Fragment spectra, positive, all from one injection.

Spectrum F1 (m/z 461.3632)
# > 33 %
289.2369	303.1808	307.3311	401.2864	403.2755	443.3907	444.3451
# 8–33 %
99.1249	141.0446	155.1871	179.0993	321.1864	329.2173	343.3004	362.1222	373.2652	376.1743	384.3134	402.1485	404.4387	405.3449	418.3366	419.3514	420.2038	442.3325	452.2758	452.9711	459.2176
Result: Mass differences fit C2H2O to 419.3514. Fragments with one fitting formula: 141.0446 C9H5N2+. It comes off at 5105 s.

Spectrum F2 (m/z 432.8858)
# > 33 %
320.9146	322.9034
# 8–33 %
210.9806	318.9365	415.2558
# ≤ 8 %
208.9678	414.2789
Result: Reads as inorganic or metal-containing ion. A better scan would help confirm this. Estimated probability 0.78. It comes off at 5118 s.

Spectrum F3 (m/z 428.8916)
# > 33 %
98.9842	208.9529 [C3H8Cl2O4P+]
# 8–33 %
318.9219
# ≤ 8 %
341.0173	359.0278
Result: Likely Tris(1,3-dichloro-2-propyl) phosphate, O=P(OC(CCl)CCl)(OC(CCl)CCl)OC(CCl)CCl or a close isomer (C9H15Cl6O4P, [M+H]+). Class: Organic phosphoric acids and derivatives. Estimated probability 0.77. It comes off at 5119 s.
Chance of each structure for C9H15Cl6O4P [M+H]+: Tris(1,3-dichloro-2-propyl) phosphate, O=P(OC(CCl)CCl)(OC(CCl)CCl)OC(CCl)CCl, p=0.40; none of these, p=0.60

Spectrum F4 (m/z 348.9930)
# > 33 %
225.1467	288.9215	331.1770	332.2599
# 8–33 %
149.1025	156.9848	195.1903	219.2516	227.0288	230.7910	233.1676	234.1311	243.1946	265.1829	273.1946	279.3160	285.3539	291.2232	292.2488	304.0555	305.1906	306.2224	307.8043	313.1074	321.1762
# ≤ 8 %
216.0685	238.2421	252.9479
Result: Reads as inorganic or metal-containing ion. A better scan would help confirm this. Estimated probability 0.78. It comes off at 5119 s.

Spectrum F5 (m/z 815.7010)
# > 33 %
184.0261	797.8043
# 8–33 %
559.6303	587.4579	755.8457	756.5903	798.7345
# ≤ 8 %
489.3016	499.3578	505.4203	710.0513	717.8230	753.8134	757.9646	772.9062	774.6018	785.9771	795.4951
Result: Ion formula probably C47H96N2O6P+. It comes off at 5126 s.

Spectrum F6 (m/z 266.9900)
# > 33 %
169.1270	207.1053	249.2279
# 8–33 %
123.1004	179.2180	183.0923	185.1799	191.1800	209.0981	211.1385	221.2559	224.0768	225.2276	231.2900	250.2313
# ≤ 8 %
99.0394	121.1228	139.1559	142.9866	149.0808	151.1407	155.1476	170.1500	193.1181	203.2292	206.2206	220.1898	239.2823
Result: Reads as inorganic or metal-containing ion. A better scan would help confirm this. Estimated probability 0.78. It comes off at 5109 s.

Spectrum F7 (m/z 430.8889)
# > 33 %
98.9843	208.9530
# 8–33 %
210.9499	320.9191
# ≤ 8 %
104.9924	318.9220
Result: Reads as inorganic or metal-containing ion. Estimated probability 0.80. It comes off at 5147 s.

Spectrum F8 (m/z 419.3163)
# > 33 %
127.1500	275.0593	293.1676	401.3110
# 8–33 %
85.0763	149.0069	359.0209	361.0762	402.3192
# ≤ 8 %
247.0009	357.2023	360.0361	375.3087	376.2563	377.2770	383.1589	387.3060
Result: Ion formula probably C26H43O4+. A better scan would help confirm this. Some main peaks are unassigned, so the spectrum may be mixed. It comes off at 5149 s.

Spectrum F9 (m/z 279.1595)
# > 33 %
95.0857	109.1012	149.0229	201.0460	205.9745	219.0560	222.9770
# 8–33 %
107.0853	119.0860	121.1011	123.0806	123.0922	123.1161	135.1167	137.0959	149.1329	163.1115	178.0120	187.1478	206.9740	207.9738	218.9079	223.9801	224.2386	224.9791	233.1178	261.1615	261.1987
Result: C16H23O4+; most likely C16H22O4 as [M+H]+. No structure assigned. It comes off at 5110 s.

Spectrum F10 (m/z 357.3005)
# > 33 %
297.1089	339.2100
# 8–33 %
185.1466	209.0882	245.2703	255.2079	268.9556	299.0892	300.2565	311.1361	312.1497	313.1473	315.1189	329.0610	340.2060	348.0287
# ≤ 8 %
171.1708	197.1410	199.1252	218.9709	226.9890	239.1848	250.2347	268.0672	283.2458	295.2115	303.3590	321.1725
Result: Ion formula probably C21H41O4+. A better scan would help confirm this. It comes off at 5117 s.

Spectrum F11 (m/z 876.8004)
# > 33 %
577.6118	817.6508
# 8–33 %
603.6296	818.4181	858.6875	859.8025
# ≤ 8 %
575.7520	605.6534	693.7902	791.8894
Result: Ion formula probably C55H106NO6+. It comes off at 5144 s.

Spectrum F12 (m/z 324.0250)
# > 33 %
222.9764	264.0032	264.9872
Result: Mass differences fit C2H4O2 to 264.0032. Formula candidates: C8H16KNO8P+ (100% of fragment height). It comes off at 5133 s.

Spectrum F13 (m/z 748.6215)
# > 33 %
184.0858
# 8–33 %
185.0645	491.4822 [C33H63O2+]	688.1035	690.0444	730.2319	731.6411
# ≤ 8 %
186.0208	364.3231	385.3366	463.3118	483.5412	615.6622	616.5826	625.8538	628.5999	629.8331	644.5950	663.8235	674.0470	688.7479	690.7893	703.8046	704.5013	705.5623	711.6433	712.5570	731.0328
Result: Ion formula probably C42H87NO7P+. Estimated probability 0.60. It comes off at 5151 s.

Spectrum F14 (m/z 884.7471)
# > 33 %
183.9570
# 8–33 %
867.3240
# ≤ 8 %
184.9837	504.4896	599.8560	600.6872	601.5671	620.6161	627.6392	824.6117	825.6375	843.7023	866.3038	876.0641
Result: Ion formula probably C52H103NO7P+. A better scan would help confirm this. It comes off at 5137 s.

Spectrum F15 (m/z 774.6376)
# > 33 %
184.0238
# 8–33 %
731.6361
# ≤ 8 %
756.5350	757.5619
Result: Ion formula probably C44H89NO7P+. A better scan would help confirm this. It comes off at 5142 s.

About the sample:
Source: Homo sapiens
Mass spectrometer: LTQ Orbitrap Velos
Material: cultured lung cells, lipid extract
Method: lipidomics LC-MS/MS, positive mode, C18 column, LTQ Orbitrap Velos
Time: 12 h
Treatment: mock infection
Strain: Calu-3
Extract: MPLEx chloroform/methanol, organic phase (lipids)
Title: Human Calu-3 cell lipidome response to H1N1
Tags: omics, lipidomics, H7N9
MassIVE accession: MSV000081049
